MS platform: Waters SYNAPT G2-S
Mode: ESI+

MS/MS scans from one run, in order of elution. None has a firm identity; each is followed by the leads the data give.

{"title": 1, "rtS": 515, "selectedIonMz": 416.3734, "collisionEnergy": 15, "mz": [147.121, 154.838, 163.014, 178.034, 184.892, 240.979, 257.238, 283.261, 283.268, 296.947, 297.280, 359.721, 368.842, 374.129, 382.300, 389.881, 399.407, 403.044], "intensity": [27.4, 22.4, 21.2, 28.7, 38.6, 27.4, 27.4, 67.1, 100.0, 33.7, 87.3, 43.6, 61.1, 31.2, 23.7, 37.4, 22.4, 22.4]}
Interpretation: Ion formula probably C24H50NO4+. This scan alone may not settle the call. Much of the strong signal is not assigned to this ion.

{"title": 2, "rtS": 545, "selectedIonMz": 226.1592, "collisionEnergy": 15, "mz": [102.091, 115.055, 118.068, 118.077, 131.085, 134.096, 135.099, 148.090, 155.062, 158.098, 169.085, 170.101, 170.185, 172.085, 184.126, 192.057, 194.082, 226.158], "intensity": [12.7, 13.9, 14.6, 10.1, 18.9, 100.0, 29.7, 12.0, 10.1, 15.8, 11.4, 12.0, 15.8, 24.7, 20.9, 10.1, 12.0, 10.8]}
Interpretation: Losses from the precursor: C5H8 to 158.098. Ranked ion formulas (unconfirmed): C16H20N+, score 0.80. Top candidate: [M+H]+ of C16H19N. Assuming C16H20N+: peaks explained: 158.098 C11H12N+, 134.096 C9H12N+, 131.085 C10H11+, 115.055 C9H7+. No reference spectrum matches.

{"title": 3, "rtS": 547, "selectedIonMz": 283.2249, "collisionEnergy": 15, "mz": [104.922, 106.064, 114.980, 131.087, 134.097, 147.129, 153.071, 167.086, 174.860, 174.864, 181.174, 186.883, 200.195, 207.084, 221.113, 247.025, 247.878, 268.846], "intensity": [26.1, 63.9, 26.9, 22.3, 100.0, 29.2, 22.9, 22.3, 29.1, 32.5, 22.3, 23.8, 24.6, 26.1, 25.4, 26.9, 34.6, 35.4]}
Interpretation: No formula scored well. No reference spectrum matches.

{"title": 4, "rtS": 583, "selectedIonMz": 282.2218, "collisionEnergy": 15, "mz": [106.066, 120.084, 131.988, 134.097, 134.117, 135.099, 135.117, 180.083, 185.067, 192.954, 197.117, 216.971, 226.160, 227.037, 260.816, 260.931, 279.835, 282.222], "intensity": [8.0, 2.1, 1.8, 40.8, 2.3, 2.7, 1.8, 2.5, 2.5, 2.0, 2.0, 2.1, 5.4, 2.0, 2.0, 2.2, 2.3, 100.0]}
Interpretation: Tentatively DBDPA, CC(C)(C)c1ccc(Nc2ccc(C(C)(C)C)cc2)cc1 or a related isomer (C20H27N, [M+H]+). Likely class: Benzene and substituted derivatives.
Peak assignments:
  m/z 106.066 C7H8N+
  m/z 134.097 C9H12N+
  m/z 135.117 C10H15+
  m/z 226.160 C16H20N+
  m/z 282.222 C20H28N+ precursor
Possible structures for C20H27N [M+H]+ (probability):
  DBDPA, CC(C)(C)c1ccc(Nc2ccc(C(C)(C)C)cc2)cc1 0.43
  other 0.57

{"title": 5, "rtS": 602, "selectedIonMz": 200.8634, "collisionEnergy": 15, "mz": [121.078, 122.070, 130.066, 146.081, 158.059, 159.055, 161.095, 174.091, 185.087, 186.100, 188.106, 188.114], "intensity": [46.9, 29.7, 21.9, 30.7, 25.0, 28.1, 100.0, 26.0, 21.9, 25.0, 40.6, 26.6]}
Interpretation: No formula scored well. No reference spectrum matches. The spectrum may be mixed.

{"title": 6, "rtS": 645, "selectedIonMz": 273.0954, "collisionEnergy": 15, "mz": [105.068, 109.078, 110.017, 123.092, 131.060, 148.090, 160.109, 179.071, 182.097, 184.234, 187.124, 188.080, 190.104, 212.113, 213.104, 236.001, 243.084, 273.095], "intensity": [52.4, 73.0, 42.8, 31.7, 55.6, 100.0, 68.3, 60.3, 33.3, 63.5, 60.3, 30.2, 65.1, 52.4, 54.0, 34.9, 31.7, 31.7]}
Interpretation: Losses from the precursor: CH2O to 243.084. Low-mass fragments fit 123.092 C7H11N2+. No formula scored well. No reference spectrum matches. The spectrum may be mixed.

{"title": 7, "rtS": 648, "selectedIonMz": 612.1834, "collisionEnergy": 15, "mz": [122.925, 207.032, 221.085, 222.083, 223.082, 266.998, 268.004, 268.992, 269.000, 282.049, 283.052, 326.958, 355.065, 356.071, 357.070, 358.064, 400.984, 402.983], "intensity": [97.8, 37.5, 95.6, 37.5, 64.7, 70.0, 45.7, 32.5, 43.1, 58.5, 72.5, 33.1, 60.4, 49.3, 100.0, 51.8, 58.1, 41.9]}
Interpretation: Reads as siloxane background ion. This scan alone may not settle the call.

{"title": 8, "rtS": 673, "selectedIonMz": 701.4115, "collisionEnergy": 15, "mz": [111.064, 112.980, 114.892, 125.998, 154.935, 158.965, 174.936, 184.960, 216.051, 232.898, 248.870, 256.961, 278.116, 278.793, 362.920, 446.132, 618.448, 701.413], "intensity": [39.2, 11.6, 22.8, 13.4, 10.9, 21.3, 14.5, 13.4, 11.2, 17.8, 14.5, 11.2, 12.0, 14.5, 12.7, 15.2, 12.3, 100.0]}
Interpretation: Ion formula probably C42H63KO4P+. This ion alone may not settle the call.

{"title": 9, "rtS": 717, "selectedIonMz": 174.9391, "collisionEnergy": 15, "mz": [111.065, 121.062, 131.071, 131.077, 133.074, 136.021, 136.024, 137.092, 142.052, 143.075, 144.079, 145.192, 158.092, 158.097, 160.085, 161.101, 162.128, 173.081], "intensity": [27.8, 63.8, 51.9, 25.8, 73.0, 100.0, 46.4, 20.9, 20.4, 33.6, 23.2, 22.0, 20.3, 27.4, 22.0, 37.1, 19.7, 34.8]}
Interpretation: No formula scored well. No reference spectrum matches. The spectrum may be mixed.

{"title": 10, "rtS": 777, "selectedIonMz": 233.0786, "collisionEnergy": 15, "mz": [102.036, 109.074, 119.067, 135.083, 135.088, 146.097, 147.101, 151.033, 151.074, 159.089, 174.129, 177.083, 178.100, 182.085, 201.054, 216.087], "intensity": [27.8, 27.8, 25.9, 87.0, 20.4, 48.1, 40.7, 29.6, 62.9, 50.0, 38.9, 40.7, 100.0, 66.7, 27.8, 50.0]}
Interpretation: No formula scored well. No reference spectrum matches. The spectrum may be mixed.

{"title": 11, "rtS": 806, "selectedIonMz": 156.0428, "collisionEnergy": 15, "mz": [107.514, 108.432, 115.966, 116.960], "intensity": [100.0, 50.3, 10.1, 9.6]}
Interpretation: Ion formula probably C5H11KNO2+. This ion alone may not settle the call. Much of the strong signal is not assigned to this ion.
